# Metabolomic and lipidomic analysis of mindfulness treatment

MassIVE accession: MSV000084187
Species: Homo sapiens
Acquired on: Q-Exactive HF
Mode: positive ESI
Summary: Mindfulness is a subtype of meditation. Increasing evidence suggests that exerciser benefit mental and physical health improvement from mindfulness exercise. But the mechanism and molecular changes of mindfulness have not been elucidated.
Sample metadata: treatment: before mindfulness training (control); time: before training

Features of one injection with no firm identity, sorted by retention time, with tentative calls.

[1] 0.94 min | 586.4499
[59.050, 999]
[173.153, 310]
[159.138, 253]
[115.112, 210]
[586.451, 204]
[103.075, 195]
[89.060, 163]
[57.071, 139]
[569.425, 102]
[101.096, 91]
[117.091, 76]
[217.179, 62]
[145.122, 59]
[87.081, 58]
C29H64NO10+; most likely C29H60O10 as [M+NH4]+. No structure assigned. Confidence 0.89.
Fragment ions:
  586.451 precursor
  569.425 C29H61O10+ (NH3 lost)
  217.179 C12H25O3+
  173.153 C10H21O2+
  159.138 C9H19O2+
  145.122 C8H17O2+
  117.091 C6H13O2+
  115.112 C7H15O+
  103.075 C5H11O2+
  101.096 C6H13O+
  89.060 C4H9O2+
  87.081 C5H11O+
  59.050 C3H7O+
  57.071 C4H9+

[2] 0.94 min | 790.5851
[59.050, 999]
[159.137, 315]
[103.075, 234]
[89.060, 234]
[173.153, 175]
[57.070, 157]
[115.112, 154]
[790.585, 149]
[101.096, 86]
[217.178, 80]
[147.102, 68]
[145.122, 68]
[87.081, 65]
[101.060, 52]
C39H84NO14+; most likely C39H80O14 as [M+NH4]+. No structure assigned. Confidence 0.81.
Fragment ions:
  790.585 precursor
  173.153 C10H21O2+
  159.137 C9H19O2+
  147.102 C7H15O3+
  145.122 C8H17O2+
  115.112 C7H15O+
  103.075 C5H11O2+
  101.096 C6H13O+
  101.060 C5H9O2+
  89.060 C4H9O2+
  87.081 C5H11O+
  59.050 C3H7O+
  57.070 C4H9+

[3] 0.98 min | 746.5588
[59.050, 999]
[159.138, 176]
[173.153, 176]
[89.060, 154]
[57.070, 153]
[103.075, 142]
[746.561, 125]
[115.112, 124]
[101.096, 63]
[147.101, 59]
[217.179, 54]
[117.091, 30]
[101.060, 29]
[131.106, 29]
C37H80NO13+; most likely C37H76O13 as [M+NH4]+. No structure assigned. Confidence 0.75.
Fragment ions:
  746.561 precursor
  217.179 C12H25O3+
  173.153 C10H21O2+
  159.138 C9H19O2+
  147.101 C7H15O3+
  115.112 C7H15O+
  103.075 C5H11O2+
  101.096 C6H13O+
  89.060 C4H9O2+
  59.050 C3H7O+
  57.070 C4H9+

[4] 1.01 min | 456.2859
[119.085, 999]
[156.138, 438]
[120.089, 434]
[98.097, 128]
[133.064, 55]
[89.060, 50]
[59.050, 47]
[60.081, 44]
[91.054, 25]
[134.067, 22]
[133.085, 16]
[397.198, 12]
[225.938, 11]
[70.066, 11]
Low-mass fragments fit 119.085 C9H11+, 98.097 C6H12N+, 89.060 C4H9O2+.

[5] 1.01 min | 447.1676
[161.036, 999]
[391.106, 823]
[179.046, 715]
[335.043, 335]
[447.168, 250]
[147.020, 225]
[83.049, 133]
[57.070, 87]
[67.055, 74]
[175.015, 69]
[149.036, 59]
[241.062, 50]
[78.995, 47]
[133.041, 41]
Ion formula probably C20H33O7P2+. Another ion of the same compound would help confirm this. Confidence 0.72.
Fragment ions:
  447.168 precursor
  391.106 C16H25O7P2+ (C4H8 lost)
  335.043 C12H17O7P2+
  241.062 C11H14O4P+
  179.046 C6H12O4P+
  175.015 C6H8O4P+
  161.036 C6H10O3P+
  149.036 C5H10O3P+
  147.020 C5H8O3P+
  83.049 C5H7O+
  67.055 C5H7+
  57.070 C4H9+

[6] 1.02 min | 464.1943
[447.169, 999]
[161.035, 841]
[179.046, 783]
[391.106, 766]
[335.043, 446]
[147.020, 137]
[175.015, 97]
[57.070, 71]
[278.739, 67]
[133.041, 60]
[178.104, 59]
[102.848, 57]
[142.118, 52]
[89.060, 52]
C20H36NO7P2+; most likely C20H32O7P2 as [M+NH4]+. No structure assigned. Confidence 0.73.
Structure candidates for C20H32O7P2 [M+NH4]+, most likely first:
  CC(C)(C)c1ccc(OP2(=O)OCC3(COP(C)(=O)OC3)CO2)c(C(C)(C)C)c1 (in silico) (0.19)
  other (0.81)
Fragment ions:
  447.169 C20H33O7P2+ (NH3 lost)
  391.106 C16H25O7P2+ (C4H11N lost)
  335.043 C12H17O7P2+
  179.046 C6H12O4P+
  175.015 C6H8O4P+
  161.035 C6H10O3P+
  147.020 C5H8O3P+
  89.060 C4H9O2+
  57.070 C4H9+

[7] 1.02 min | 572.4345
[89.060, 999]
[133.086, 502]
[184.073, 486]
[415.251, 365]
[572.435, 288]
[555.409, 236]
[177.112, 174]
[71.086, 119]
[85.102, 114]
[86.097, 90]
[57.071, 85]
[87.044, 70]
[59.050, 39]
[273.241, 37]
Neutral losses: NH3 to 555.409. Low-mass fragments fit 89.060 C4H9O2+, 87.044 C4H7O2+, 86.097 C5H12N+, 85.102 C6H13+, 71.086 C5H11+, 57.071 C4H9+. Commonly read as 89.060 (polyethylene glycol unit), though other structures fit.

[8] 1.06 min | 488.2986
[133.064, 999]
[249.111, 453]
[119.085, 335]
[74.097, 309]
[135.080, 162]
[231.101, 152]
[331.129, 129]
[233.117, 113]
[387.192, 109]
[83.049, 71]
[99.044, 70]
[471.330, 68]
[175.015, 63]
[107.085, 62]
Low-mass fragments fit 119.085 C9H11+, 107.085 C8H11+, 99.044 C5H7O2+, 83.049 C5H7O+, 74.097 C4H12N+.
